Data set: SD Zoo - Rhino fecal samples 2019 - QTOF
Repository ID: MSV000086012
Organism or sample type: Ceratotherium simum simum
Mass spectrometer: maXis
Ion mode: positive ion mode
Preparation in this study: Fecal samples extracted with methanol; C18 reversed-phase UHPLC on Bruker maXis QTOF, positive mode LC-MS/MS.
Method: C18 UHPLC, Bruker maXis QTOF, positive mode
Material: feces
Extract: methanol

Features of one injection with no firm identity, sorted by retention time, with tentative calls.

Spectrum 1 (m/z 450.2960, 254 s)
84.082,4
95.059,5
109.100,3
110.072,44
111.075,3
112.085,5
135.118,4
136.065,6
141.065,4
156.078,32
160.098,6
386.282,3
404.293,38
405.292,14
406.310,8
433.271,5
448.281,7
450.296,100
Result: Likely formula C24H39N3O5 ([M+H]+, ion C24H40N3O5+). Likely class: Carboxylic acids and derivatives.

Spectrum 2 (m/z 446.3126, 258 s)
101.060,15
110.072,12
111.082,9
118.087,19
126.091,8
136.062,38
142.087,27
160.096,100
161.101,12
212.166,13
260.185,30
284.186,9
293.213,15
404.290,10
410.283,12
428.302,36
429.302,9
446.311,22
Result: Best ion formula, uncertain: C23H44NO7+. This ion alone may not settle the call.

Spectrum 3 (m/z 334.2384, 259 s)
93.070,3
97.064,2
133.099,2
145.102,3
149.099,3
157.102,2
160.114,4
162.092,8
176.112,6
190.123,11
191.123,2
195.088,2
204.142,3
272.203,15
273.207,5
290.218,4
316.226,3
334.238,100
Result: Likely formula C20H31NO3 ([M+H]+, ion C20H32NO3+). This scan alone may not settle the call.
